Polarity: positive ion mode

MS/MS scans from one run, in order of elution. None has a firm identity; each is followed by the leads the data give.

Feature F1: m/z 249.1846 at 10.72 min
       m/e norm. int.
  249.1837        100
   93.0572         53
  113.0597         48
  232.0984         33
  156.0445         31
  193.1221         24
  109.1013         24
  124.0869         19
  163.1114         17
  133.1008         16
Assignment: Composition C16H25O2+; not identified further. Confidence 1.00.
Peak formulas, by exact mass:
m/z 109.1013 C8H13+ (loss of C8H12O2)
m/z 113.0597 C6H9O2+ (loss of C10H16)
m/z 133.1008 C10H13+ (loss of C6H12O2)
m/z 163.1114 C11H15O+ (loss of C5H10O)
m/z 193.1221 C12H17O2+ (loss of C4H8)
m/z 249.1837 precursor

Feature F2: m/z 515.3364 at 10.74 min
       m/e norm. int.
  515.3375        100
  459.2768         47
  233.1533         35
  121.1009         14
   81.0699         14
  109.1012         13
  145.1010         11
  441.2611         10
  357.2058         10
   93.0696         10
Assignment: Tentative composition C31H47O6+. Confidence 0.85.
Peak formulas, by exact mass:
m/z 81.0699 C6H9+
m/z 93.0696 C7H9+
m/z 109.1012 C8H13+
m/z 121.1009 C9H13+
m/z 145.1010 C11H13+
m/z 233.1533 C15H21O2+
m/z 357.2058 C22H29O4+ (loss of C9H18O2)
m/z 515.3375 precursor

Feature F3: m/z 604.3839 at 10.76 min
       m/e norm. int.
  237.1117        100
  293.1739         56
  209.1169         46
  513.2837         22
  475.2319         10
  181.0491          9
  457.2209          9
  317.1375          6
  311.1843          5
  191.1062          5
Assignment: Ion C34H54NO8+, likely [M+NH4]+ of C34H50O8; structure open. Confidence 0.88.
Peak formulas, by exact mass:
m/z 181.0491 C9H9O4+
m/z 191.1062 C12H15O2+
m/z 209.1169 C12H17O3+
m/z 237.1117 C13H17O4+
m/z 293.1739 C17H25O4+
m/z 311.1843 C17H27O5+
m/z 317.1375 C18H21O5+
m/z 475.2319 C26H35O8+ (loss of C8H19N)

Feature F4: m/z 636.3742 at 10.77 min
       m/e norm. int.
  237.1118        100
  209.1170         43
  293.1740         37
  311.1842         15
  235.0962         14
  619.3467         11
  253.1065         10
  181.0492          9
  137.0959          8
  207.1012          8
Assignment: Ion C34H54NO10+, likely [M+NH4]+ of C34H50O10; structure open. Confidence 0.72.
Peak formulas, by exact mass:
m/z 137.0959 C9H13O+
m/z 181.0492 C9H9O4+
m/z 207.1012 C12H15O3+
m/z 209.1170 C12H17O3+
m/z 235.0962 C13H15O4+
m/z 237.1118 C13H17O4+
m/z 253.1065 C13H17O5+
m/z 293.1740 C17H25O4+
m/z 311.1842 C17H27O5+
m/z 619.3467 C34H51O10+ (loss of NH3)

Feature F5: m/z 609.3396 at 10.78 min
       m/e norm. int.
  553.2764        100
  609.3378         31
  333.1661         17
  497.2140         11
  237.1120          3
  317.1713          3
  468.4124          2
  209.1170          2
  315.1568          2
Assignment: Tentative composition C34H50NaO8+. Confidence 0.62.
Peak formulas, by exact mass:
m/z 333.1661 C17H26NaO5+
m/z 497.2140 C26H34NaO8+ (loss of C8H16)
m/z 553.2764 C30H42NaO8+ (loss of C4H8)
m/z 609.3378 precursor

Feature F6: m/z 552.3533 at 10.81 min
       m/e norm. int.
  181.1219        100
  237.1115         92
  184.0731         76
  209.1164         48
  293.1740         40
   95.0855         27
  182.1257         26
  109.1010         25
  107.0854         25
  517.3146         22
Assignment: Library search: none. Ranked ion formulas (unconfirmed): C30H50NO8+, score 0.67. Assuming C30H50NO8+: fragments: 517.3146 C30H45O7+, 293.1740 C17H25O4+, 237.1115 C13H17O4+, 209.1164 C12H17O3+, 181.1219 C11H17O2+, 109.1010 C8H13+, 107.0854 C8H11+, 95.0855 C7H11+. Neutral losses: H2O + NH3 to 517.3146.

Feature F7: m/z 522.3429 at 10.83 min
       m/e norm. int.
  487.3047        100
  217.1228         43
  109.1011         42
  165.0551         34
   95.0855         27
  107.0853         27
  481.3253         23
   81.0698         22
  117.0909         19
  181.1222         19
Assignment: Tentative composition C29H48NO7+. A better scan would help confirm this. Confidence 0.80.
Peak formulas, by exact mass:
m/z 81.0698 C6H9+
m/z 95.0855 C7H11+
m/z 107.0853 C8H11+
m/z 109.1011 C8H13+
m/z 117.0909 C6H13O2+
m/z 165.0551 C9H9O3+
m/z 181.1222 C11H17O2+
m/z 217.1228 C14H17O2+
m/z 487.3047 C29H43O6+ (loss of H2O + NH3)

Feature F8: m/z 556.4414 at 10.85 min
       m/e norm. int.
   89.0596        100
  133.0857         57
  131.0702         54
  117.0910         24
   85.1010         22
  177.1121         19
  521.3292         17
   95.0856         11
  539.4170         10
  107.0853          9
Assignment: [M+NH4]+ of C28H58O9; a weak lead is Octaethylene glycol monododecyl ether, CCCCCCCCCCCCOCCOCCOCCOCCOCCOCCOCCOCCO or something close to it. Class: Organooxygen compounds. Confidence 0.69.
Peak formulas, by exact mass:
m/z 85.1010 C6H13+
m/z 89.0596 C4H9O2+
m/z 95.0856 C7H11+
m/z 107.0853 C8H11+
m/z 117.0910 C6H13O2+
m/z 131.0702 C6H11O3+
m/z 133.0857 C6H13O3+
m/z 177.1121 C8H17O4+
Ranked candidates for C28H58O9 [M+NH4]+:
Octaethylene glycol monododecyl ether, CCCCCCCCCCCCOCCOCCOCCOCCOCCOCCOCCOCCO, p=69%
CC(C)CC(C)CC(CC(C)C)OCCOCCOCCOCCOCCOCCOCCOCCO, p=3%
other, p=28%

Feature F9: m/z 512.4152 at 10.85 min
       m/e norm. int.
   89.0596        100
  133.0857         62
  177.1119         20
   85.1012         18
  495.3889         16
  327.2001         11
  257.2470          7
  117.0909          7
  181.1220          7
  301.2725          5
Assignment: Likely Dodecylheptaglycol, CCCCCCCCCCCCOCCOCCOCCOCCOCCOCCOCCO or a close isomer (C26H54O8, [M+NH4]+). Class: Organooxygen compounds. Confidence 0.70.
Peak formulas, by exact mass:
m/z 85.1012 C6H13+
m/z 89.0596 C4H9O2+
m/z 117.0909 C6H13O2+
m/z 133.0857 C6H13O3+
m/z 177.1119 C8H17O4+
m/z 181.1220 C11H17O2+
m/z 257.2470 C16H33O2+
m/z 327.2001 C14H31O8+ (loss of C12H27N)
m/z 495.3889 C26H55O8+ (loss of NH3)
Ranked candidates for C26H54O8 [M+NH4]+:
Dodecylheptaglycol, CCCCCCCCCCCCOCCOCCOCCOCCOCCOCCOCCO, p=70%
other, p=30%

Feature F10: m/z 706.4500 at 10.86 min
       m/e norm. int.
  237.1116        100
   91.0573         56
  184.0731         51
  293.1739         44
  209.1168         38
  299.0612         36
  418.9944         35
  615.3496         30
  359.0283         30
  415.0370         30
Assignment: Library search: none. No confident formula.

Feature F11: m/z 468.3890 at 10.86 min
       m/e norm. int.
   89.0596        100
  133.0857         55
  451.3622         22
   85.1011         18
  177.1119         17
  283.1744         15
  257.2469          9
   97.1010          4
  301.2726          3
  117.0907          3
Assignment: Ion C24H54NO7+, likely [M+NH4]+ of C24H50O7; structure open. Class: Organooxygen compounds. Confidence 0.82.
Peak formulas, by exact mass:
m/z 85.1011 C6H13+
m/z 257.2469 C16H33O2+
m/z 283.1744 C12H27O7+ (loss of C12H27N)
m/z 451.3622 C24H51O7+ (loss of NH3)
Ranked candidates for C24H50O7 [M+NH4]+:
Hexaethylene glycol monododecyl ether, CCCCCCCCCCCCOCCOCCOCCOCCOCCOCCO, p=38%
CCCCCCCCCCC(C)OCCOCCOCCOCCOCCOCCO (in silico), p=5%
other, p=57%

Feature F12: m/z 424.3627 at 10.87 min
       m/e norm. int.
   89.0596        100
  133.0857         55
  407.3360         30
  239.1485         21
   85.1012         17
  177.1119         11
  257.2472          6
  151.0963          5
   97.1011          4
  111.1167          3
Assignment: Likely Laureth-5, CCCCCCCCCCCCOCCOCCOCCOCCOCCO or a close isomer (C22H46O6, [M+NH4]+). Class: Organooxygen compounds. Confidence 0.82.
Peak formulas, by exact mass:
m/z 85.1012 C6H13+
m/z 151.0963 C6H15O4+
m/z 239.1485 C10H23O6+ (loss of C12H27N)
m/z 407.3360 C22H47O6+ (loss of NH3)
Ranked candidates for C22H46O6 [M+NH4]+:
Laureth-5, CCCCCCCCCCCCOCCOCCOCCOCCOCCO, p=82%
other, p=18%

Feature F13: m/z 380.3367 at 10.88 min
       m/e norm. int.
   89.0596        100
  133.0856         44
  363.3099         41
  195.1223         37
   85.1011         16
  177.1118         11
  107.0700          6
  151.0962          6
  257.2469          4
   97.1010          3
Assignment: Likely 3,6,9,12-Tetraoxatetracosan-1-ol, CCCCCCCCCCCCOCCOCCOCCOCCO or a close isomer (C20H42O5, [M+NH4]+). Class: Organooxygen compounds. Confidence 0.83.
Peak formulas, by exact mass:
m/z 85.1011 C6H13+
m/z 107.0700 C4H11O3+
m/z 151.0962 C6H15O4+
m/z 195.1223 C8H19O5+ (loss of C12H27N)
m/z 363.3099 C20H43O5+ (loss of NH3)
Ranked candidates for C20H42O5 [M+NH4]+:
3,6,9,12-Tetraoxatetracosan-1-ol, CCCCCCCCCCCCOCCOCCOCCOCCO, p=83%
2-[2-[2-[2-(3-methylundecoxy)ethoxy]ethoxy]ethoxy]ethanol, CCCCCCCCC(C)CCOCCOCCOCCOCCO, p=6%
other, p=11%

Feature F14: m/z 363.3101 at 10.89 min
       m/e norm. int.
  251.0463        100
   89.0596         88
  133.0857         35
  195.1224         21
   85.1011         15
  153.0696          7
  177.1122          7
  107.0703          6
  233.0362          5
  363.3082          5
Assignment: Composition C20H43O5+; not identified further. Class: Organooxygen compounds. Confidence 0.99.
Peak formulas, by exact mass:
m/z 85.1011 C6H13+
m/z 107.0703 C4H11O3+
m/z 195.1224 C8H19O5+ (loss of C12H24)
m/z 363.3082 precursor

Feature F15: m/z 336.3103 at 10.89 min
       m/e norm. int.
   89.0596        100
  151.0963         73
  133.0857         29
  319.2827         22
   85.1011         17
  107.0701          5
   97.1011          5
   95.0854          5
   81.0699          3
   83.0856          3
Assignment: Likely Triethylene Glycol Monododecyl Ether, CCCCCCCCCCCCOCCOCCOCCO or a close isomer (C18H38O4, [M+NH4]+). Class: Organooxygen compounds. Confidence 0.72.
Peak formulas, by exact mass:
m/z 85.1011 C6H13+
m/z 95.0854 C7H11+
m/z 97.1011 C7H13+
m/z 107.0701 C4H11O3+
m/z 151.0963 C6H15O4+ (loss of C12H27N)
m/z 319.2827 C18H39O4+ (loss of NH3)
Ranked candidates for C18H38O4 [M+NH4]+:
Triethylene Glycol Monododecyl Ether, CCCCCCCCCCCCOCCOCCOCCO, p=72%
2-[2-[2-(10-methylundecoxy)ethoxy]ethoxy]ethanol, CC(C)CCCCCCCCCOCCOCCOCCO, p=6%
2-[2-[2-(3-methylundecoxy)ethoxy]ethoxy]ethanol, CCCCCCCCC(C)CCOCCOCCOCCO, p=5%
2-[2-[2-(9-methylundecoxy)ethoxy]ethoxy]ethanol, CCC(C)CCCCCCCCOCCOCCOCCO, p=4%
2-[2-[2-(5-methylundecoxy)ethoxy]ethoxy]ethanol, CCCCCCC(C)CCCCOCCOCCOCCO, p=3%
other, p=10%

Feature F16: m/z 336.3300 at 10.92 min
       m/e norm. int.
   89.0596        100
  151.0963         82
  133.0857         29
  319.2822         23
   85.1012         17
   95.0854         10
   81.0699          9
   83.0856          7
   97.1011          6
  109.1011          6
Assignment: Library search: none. No confident formula. Low-mass fragments fit 133.0857 C6H13O3+, 109.1011 C8H13+, 97.1011 C7H13+, 95.0854 C7H11+, 89.0596 C4H9O2+, 85.1012 C6H13+, 83.0856 C6H11+, 81.0699 C6H9+. Possible markers: 133.0857 (polyethylene glycol unit), 89.0596 (polyethylene glycol unit).

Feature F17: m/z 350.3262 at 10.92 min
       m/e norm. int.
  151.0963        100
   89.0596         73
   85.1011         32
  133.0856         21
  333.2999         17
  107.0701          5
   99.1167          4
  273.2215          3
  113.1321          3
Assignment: [M+NH4]+ of C19H40O4; a weak lead is 2-[2-(2-tridecoxyethoxy)ethoxy]ethanol, CCCCCCCCCCCCCOCCOCCOCCO or something close to it. Class: Organooxygen compounds. Confidence 0.57.
Peak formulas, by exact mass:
m/z 85.1011 C6H13+
m/z 99.1167 C7H15+
m/z 107.0701 C4H11O3+
m/z 151.0963 C6H15O4+ (loss of C13H29N)
m/z 333.2999 C19H41O4+ (loss of NH3)
Ranked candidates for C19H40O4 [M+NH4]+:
2-[2-(2-tridecoxyethoxy)ethoxy]ethanol, CCCCCCCCCCCCCOCCOCCOCCO, p=57%
other, p=43%

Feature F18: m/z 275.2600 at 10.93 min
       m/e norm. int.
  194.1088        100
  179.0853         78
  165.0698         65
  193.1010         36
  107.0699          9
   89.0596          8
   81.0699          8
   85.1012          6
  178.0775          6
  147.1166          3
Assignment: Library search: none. No confident formula. Low-mass fragments fit 85.1012 C6H13+.

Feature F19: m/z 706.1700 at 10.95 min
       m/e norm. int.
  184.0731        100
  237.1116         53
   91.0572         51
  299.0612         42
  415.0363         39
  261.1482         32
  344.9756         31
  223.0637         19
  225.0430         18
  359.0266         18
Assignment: Likely siloxane background ion. A better scan would help confirm this. Confidence 0.93.

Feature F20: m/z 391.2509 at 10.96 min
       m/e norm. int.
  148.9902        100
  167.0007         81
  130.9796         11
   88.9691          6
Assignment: Ion C20H39O5S+, likely [M+H]+ of C20H38O5S; structure open. Confidence 0.88.
Peak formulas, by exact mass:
m/z 88.9691 C2HO2S+
m/z 130.9796 C4H3O3S+
m/z 148.9902 C4H5O4S+
m/z 167.0007 C4H7O5S+
Ranked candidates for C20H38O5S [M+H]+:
CCCCC(CC)COC(=O)CS(=O)CC(=O)OCC(CC)CCCC (in silico), p=13%
bis(2-ethylhexyl) 2-hydroxysulfanylbutanedioate, CCCCC(CC)COC(=O)CC(SO)C(=O)OCC(CC)CCCC, p=4%
other, p=83%

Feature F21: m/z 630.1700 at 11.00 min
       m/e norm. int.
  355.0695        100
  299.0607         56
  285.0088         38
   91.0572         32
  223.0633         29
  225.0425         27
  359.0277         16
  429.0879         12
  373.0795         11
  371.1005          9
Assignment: Likely siloxane background ion. Confidence 0.95.

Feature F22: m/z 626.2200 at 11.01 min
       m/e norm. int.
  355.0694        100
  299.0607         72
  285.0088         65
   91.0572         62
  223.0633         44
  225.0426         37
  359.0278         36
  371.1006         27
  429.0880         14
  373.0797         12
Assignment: Likely siloxane background ion. Confidence 0.95.

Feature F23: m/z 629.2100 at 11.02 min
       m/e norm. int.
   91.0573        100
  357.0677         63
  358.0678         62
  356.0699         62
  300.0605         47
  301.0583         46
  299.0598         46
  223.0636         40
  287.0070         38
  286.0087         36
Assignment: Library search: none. No confident formula.

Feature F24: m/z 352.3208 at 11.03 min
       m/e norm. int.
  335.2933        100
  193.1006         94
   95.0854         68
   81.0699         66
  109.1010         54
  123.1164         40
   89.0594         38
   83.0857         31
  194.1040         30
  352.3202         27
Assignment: Tentatively the lipid FA 22:3 (C22H38O2, [M+NH4]+). Confidence 0.69.
Peak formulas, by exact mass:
m/z 81.0699 C6H9+
m/z 83.0857 C6H11+
m/z 95.0854 C7H11+
m/z 109.1010 C8H13+
m/z 123.1164 C9H15+
m/z 335.2933 C22H39O2+ (loss of NH3)
m/z 352.3202 precursor

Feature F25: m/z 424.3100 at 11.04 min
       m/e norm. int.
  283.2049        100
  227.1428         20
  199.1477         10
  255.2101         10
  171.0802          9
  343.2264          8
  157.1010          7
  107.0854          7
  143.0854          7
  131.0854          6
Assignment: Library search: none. No confident formula. Low-mass fragments fit 157.1010 C12H13+, 143.0854 C11H11+, 131.0854 C10H11+, 107.0854 C8H11+.

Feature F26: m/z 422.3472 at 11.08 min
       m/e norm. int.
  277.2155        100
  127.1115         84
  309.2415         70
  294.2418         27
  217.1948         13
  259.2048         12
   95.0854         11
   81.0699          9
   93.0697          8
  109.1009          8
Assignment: Ion C22H48NO6+, likely [M+NH4]+ of C22H44O6; structure open. A better scan would help confirm this. Confidence 0.73.
Peak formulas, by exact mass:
m/z 81.0699 C6H9+
m/z 93.0697 C7H9+
m/z 95.0854 C7H11+
m/z 109.1009 C8H13+
m/z 127.1115 C8H15O+
m/z 217.1948 C16H25+
m/z 309.2415 C19H33O3+ (loss of C3H15NO3)
Ranked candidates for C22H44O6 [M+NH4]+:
2-[2-[2-(2-dodecoxyethoxy)ethoxy]ethoxy]ethyl acetate, CCCCCCCCCCCCOCCOCCOCCOCCOC(C)=O, p=17%
methyl 3-[2-[2-(2-dodecoxyethoxy)ethoxy]ethoxy]propanoate, CCCCCCCCCCCCOCCOCCOCCOCCC(=O)OC, p=10%
other, p=73%

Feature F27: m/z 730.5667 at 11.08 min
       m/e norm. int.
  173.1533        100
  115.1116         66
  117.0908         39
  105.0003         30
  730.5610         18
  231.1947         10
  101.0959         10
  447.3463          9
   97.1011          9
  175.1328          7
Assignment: Tentative composition C37H80NO12+. Confidence 0.56.
Peak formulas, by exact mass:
m/z 97.1011 C7H13+
m/z 101.0959 C6H13O+
m/z 115.1116 C7H15O+
m/z 117.0908 C6H13O2+
m/z 173.1533 C10H21O2+
m/z 175.1328 C9H19O3+
m/z 231.1947 C13H27O3+
m/z 730.5610 precursor

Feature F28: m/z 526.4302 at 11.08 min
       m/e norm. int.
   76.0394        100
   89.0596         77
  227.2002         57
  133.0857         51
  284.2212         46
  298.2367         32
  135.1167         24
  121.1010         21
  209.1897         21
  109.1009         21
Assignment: Tentative composition C27H60NO8+. A better scan would help confirm this. Confidence 0.66.
Peak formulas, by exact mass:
m/z 109.1009 C8H13+
m/z 121.1010 C9H13+
m/z 135.1167 C10H15+
m/z 209.1897 C14H25O+
m/z 227.2002 C14H27O2+
m/z 284.2212 C16H30NO3+

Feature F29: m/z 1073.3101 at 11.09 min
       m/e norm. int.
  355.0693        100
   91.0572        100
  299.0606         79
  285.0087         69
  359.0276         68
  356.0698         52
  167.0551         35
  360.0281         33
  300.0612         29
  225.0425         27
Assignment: Likely siloxane background ion. Confidence 0.95.

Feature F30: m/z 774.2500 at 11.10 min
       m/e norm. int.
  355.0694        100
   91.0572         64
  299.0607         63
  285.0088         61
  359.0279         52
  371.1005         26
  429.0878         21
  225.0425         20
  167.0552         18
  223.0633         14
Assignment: Likely siloxane background ion. Confidence 0.95.
